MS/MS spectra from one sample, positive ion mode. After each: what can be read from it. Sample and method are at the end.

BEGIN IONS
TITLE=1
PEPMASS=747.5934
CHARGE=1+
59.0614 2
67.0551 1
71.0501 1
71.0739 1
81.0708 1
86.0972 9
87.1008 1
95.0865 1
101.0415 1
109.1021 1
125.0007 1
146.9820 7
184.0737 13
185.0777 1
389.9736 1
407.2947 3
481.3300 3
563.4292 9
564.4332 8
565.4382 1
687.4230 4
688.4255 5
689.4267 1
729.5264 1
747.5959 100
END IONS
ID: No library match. No formula scored well. By mass alone: 109.1021 C8H13+, 95.0865 C7H11+, 86.0972 C5H12N+, 81.0708 C6H9+, 71.0501 C4H7O+, 67.0551 C5H7+, 59.0614 C2H7N2+. Observed at 207 s.

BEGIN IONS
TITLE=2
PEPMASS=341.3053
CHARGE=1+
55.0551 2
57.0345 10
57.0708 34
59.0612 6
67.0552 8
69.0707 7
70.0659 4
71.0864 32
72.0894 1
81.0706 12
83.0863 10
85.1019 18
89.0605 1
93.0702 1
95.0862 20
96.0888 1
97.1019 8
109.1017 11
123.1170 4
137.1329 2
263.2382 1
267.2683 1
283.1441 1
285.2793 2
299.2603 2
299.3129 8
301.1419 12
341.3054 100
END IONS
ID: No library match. No formula scored well. By mass alone: 123.1170 C9H15+, 109.1017 C8H13+, 97.1019 C7H13+, 95.0862 C7H11+, 85.1019 C6H13+, 83.0863 C6H11+, 81.0706 C6H9+, 71.0864 C5H11+, 70.0659 C4H8N+, 69.0707 C5H9+, 67.0552 C5H7+, 59.0612 C2H7N2+, 57.0708 C4H9+, 57.0345 C3H5O+, 55.0551 C4H7+. Observed at 209 s.

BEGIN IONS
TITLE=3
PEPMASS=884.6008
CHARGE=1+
71.0738 2
86.0972 22 C5H12N+
125.0002 11 C2H6O4P+
184.0737 100
185.0772 4
629.4757 3
701.5327 4
826.5379 5
884.5916 5
END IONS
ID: [M+H]+ of C48H86NO11P; a weak lead is CCCCCC=CCC=CCCCCCCCCCC(=O)OC(COC(=O)CCCCCCC1C(O)CC(=O)C1C=CC(O)CCCCC)COP(=O)([O-])OCC[N+](C)(C)C or something close to it. Observed at 209 s.

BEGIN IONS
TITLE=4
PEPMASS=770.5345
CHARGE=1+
59.0613 5
60.0817 3
86.0972 20 C5H12N+
125.0002 12 C2H6O4P+
184.0736 100
185.0772 3
770.5325 16 precursor
END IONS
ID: Probably PC 34:4;O, C42H76NO9P, as [M+H]+. Observed at 210 s.

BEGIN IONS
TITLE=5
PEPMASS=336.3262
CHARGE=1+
55.0552 21 C4H7+
57.0708 15 C4H9+
59.0613 26
67.0551 44 C5H7+
69.0708 68 C5H9+
71.0864 15 C5H11+
79.0551 12 C6H7+
81.0707 83 C6H9+
83.0863 67 C6H11+
93.0707 19 C7H9+
95.0862 80 C7H11+
97.0655 12 C6H9O+
97.1019 45 C7H13+
100.0763 13 C5H10NO+
107.0861 20 C8H11+
109.1019 63 C8H13+
111.0812 14 C7H11O+
111.1175 22 C8H15+
121.1018 27 C9H13+
123.1172 22 C9H15+
133.1017 18 C10H13+
135.1174 20 C10H15+
147.1171 12 C11H15+ (C11H27NO lost)
149.1329 13 C11H17+ (C11H25NO lost)
301.2895 28 C22H37+ (H2O + NH3 lost)
319.3000 100 C22H39O+ (NH3 lost)
320.3036 14
336.3264 80 precursor
END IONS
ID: A weak lead: FA 22:2 amide, C22H41NO, [M+H]+. Observed at 210 s.

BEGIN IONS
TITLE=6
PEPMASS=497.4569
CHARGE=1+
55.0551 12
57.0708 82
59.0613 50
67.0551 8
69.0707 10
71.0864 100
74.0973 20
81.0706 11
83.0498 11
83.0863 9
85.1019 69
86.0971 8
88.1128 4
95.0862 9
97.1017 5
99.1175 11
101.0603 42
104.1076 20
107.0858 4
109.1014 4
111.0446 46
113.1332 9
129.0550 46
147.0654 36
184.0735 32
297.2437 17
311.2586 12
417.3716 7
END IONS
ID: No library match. No formula scored well. By mass alone: 113.1332 C8H17+, 104.1076 C5H14NO+, 99.1175 C7H15+, 97.1017 C7H13+, 95.0862 C7H11+, 86.0971 C5H12N+, 85.1019 C6H13+, 83.0863 C6H11+, 81.0706 C6H9+, 74.0973 C4H12N+, 71.0864 C5H11+, 69.0707 C5H9+, 67.0551 C5H7+, 59.0613 C2H7N2+, 57.0708 C4H9+, 55.0551 C4H7+. Possible markers: 104.1076 (choline). Observed at 211 s.

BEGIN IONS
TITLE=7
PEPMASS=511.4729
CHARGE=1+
55.0552 8 C4H7+
57.0708 65 C4H9+
59.0613 100
67.0550 6 C5H7+
69.0707 12 C5H9+
71.0863 86 C5H11+
81.0706 12 C6H9+
83.0499 8 C5H7O+
83.0862 8 C6H11+
85.1019 58 C6H13+
88.1128 26
93.0705 6 C7H9+
95.0862 14 C7H11+
97.1018 10 C7H13+
99.1174 8 C7H15+
101.0603 31 C5H9O2+
109.1015 9 C8H13+
111.0447 26 C6H7O2+
111.1174 7 C8H15+
123.1177 5 C9H15+
129.0549 35 C6H9O3+
135.1174 5 C10H15+
147.0655 23 C6H11O4+
167.0705 5
181.0863 8
184.0736 8
311.2583 23 C19H35O3+
341.3054 80 C21H41O3+ (C11H22O lost)
END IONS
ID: Ion formula C32H63O4+; adduct and structure open. Observed at 211 s.

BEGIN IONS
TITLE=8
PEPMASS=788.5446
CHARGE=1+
60.0816 4 C3H10N+
86.0971 18 C5H12N+
104.1074 3
125.0002 10 C2H6O4P+
184.0736 100
185.0772 3
788.5444 17 precursor
END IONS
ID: Probably PS 36:2, C42H78NO10P, as [M+H]+. Observed at 212 s.

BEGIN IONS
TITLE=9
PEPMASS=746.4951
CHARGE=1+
57.0707 2
59.0611 16
67.0551 10 C5H7+
71.0499 11 C4H7O+
71.0738 7
81.0705 2
86.0972 57 C5H12N+
91.0548 2
93.0708 2
95.0861 5 C7H11+
104.1078 2
109.1016 10 C8H13+
119.0860 5 C9H11+
125.0001 7
137.0963 3
146.9820 38 C2H5NaO4P+
184.0736 53
185.0769 3
403.1512 2
509.4201 9
563.4291 98
564.4299 19
687.4212 54 C34H65NaO10P+ (C3H9N lost)
688.4254 11
746.4916 100 precursor
END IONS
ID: Ion formula probably C37H74NNaO10P+. Observed at 212 s.
Possible structures for C37H74NO10P [M+Na]+ (probability): CCCCCCCCCCCCCCCCCC(=O)OCC(COP(=O)([O-])OCC[N+](C)(C)C)OC(=O)CCCCCCCC(OC)OC (in silico), p=0.18 | something else, p=0.82

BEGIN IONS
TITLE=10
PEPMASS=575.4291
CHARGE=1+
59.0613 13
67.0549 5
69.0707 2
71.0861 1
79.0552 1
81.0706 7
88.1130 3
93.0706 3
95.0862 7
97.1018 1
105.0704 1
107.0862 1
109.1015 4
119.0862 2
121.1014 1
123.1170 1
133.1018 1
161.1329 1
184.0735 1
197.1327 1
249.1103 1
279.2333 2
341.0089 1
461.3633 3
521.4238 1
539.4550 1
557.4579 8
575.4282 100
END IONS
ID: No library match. No formula scored well. By mass alone: 161.1329 C12H17+, 133.1018 C10H13+, 123.1170 C9H15+, 121.1014 C9H13+, 119.0862 C9H11+, 109.1015 C8H13+, 107.0862 C8H11+, 105.0704 C8H9+, 97.1018 C7H13+, 95.0862 C7H11+, 93.0706 C7H9+, 88.1130 C5H14N+, 81.0706 C6H9+, 79.0552 C6H7+, 71.0861 C5H11+, 69.0707 C5H9+, 67.0549 C5H7+, 59.0613 C2H7N2+. Observed at 214 s.

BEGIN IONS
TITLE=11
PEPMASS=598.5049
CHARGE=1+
59.0613 100
67.0552 10 C5H7+
69.0709 10 C5H9+
71.0865 5 C5H11+
73.0295 5 C3H5O2+
74.0974 5
81.0707 17 C6H9+
83.0865 10 C6H11+
88.1128 37
93.0710 10 C7H9+
95.0864 10 C7H11+
97.1023 5 C7H13+
102.1287 10
105.0709 5 C8H9+
107.0867 5 C8H11+
109.1021 12 C8H13+
111.0449 23 C6H7O2+
121.1018 5 C9H13+
129.0556 11 C6H9O3+
143.0711 5 C7H11O3+
161.0817 5 C7H13O4+
184.0741 10
343.2652 5
391.3582 13 C26H47O2+
393.3037 14
517.4271 24 C33H57O4+ (C2H11NO2 lost)
535.4366 72 C33H59O5+ (C2H9NO lost)
536.4426 15
END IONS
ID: Ion formula probably C35H68NO6+. Observed at 215 s.

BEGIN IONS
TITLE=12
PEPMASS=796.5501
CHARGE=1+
60.0817 4 C3H10N+
86.0971 21 C5H12N+
104.1076 2
125.0002 12 C2H6O4P+
184.0736 100
185.0773 3
796.5492 15 precursor
END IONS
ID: Likely formula C44H78NO9P ([M+H]+, ion C44H79NO9P+). Observed at 215 s.

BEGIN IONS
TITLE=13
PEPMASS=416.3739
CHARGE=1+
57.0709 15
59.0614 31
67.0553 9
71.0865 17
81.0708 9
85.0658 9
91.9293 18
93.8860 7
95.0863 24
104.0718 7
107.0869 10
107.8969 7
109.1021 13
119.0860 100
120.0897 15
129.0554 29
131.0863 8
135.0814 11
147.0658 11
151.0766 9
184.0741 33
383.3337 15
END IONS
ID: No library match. No formula scored well. By mass alone: 135.0814 C9H11O+, 131.0863 C10H11+, 119.0860 C9H11+, 109.1021 C8H13+, 107.0869 C8H11+, 104.0718 C4H10NO2+, 95.0863 C7H11+, 85.0658 C5H9O+, 81.0708 C6H9+, 71.0865 C5H11+, 67.0553 C5H7+, 59.0614 C2H7N2+, 57.0709 C4H9+. Observed at 217 s.

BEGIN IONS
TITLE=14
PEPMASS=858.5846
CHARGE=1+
60.0817 4
86.0972 23 C5H12N+
104.1076 2
125.0002 10 C2H6O4P+
184.0736 100
185.0773 7
675.5178 17
676.5217 4
799.5104 5 C43H76O11P+ (C3H9N lost)
858.5814 18 precursor
END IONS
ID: Likely formula C46H84NO11P ([M+H]+, ion C46H85NO11P+). Class: Glycerophospholipids. Observed at 218 s.
Possible structures for C46H84NO11P [M+H]+ (probability): CCC=CCC(C=CC1C2CC(OO2)C1CC=CCCCC(=O)OC(COCCCCCCCCCCCCCCCCCC)COP(=O)([O-])OCC[N+](C)(C)C)OO, p=0.05 | CCCCCCCCCCCCCCCCCC(=O)OCC(COP(=O)([O-])OCC[N+](C)(C)C)OC(=O)CCCC=CCC1C(O)CC(=O)C1C=CC(O)CCCCC, p=0.04 | something else, p=0.91

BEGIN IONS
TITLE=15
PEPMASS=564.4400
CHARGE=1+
59.0613 12
60.0817 7 C3H10N+
86.0971 18 C5H12N+
95.0860 3
104.1076 100 C5H14NO+
105.1109 3
125.0003 11 C2H6O4P+
184.0735 20
564.4392 39 precursor
END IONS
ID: Likely formula C30H62NO6P ([M+H]+, ion C30H63NO6P+). Observed at 219 s.

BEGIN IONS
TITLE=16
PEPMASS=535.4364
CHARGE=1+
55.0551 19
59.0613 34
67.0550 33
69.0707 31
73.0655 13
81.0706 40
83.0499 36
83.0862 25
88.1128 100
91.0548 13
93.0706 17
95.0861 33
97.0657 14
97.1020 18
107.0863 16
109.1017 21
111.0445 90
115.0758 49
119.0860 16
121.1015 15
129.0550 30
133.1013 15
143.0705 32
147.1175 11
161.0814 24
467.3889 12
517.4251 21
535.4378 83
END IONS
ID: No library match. No formula scored well. By mass alone: 147.1175 C11H15+, 133.1013 C10H13+, 121.1015 C9H13+, 119.0860 C9H11+, 109.1017 C8H13+, 107.0863 C8H11+, 97.1020 C7H13+, 97.0657 C6H9O+, 95.0861 C7H11+, 93.0706 C7H9+, 91.0548 C7H7+, 88.1128 C5H14N+, 83.0862 C6H11+, 81.0706 C6H9+, 73.0655 C4H9O+, 69.0707 C5H9+, 67.0550 C5H7+, 59.0613 C2H7N2+, 55.0551 C4H7+. Observed at 220 s.

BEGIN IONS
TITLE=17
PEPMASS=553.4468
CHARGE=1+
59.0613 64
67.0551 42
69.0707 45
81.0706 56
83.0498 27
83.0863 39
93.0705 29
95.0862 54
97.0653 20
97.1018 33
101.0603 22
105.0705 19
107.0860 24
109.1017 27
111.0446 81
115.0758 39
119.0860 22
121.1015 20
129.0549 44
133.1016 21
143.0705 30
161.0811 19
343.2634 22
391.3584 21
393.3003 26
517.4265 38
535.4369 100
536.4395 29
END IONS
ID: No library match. No formula scored well. Neutral losses: H2O to 535.4369, 2 H2O to 517.4265. By mass alone: 133.1016 C10H13+, 121.1015 C9H13+, 119.0860 C9H11+, 109.1017 C8H13+, 107.0860 C8H11+, 105.0705 C8H9+, 97.1018 C7H13+, 95.0862 C7H11+, 93.0705 C7H9+, 83.0863 C6H11+, 81.0706 C6H9+, 69.0707 C5H9+, 67.0551 C5H7+, 59.0613 C2H7N2+. Observed at 221 s.

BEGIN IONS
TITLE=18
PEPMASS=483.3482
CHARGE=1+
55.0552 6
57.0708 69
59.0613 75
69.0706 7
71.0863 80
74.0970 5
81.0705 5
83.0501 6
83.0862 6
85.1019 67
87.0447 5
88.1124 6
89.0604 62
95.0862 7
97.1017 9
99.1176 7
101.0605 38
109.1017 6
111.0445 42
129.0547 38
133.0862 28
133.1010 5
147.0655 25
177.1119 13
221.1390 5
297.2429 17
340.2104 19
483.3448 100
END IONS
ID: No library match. No formula scored well. By mass alone: 109.1017 C8H13+, 99.1176 C7H15+, 97.1017 C7H13+, 95.0862 C7H11+, 89.0604 C4H9O2+, 88.1124 C5H14N+, 87.0447 C4H7O2+, 85.1019 C6H13+, 83.0862 C6H11+, 83.0501 C5H7O+, 81.0705 C6H9+, 74.0970 C4H12N+, 71.0863 C5H11+, 69.0706 C5H9+, 59.0613 C2H7N2+, 57.0708 C4H9+, 55.0552 C4H7+. Possible markers: 89.0604 (polyethylene glycol unit). Observed at 221 s.

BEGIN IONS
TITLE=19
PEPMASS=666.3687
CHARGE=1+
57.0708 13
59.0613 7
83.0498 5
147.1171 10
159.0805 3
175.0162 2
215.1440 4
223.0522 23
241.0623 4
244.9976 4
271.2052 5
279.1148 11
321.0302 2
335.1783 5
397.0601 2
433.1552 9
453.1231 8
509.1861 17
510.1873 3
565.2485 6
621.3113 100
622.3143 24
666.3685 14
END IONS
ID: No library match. No formula scored well. Neutral losses: C2H7N to 621.3113. By mass alone: 147.1171 C11H15+, 59.0613 C2H7N2+, 57.0708 C4H9+. Observed at 222 s.

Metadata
Sample origin: Homo sapiens
Run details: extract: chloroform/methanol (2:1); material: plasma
Project: Metabolic detection of malignant brain gliomas through lipidomic analysis
Keywords: Malignant brain gliomas, Lipidomics
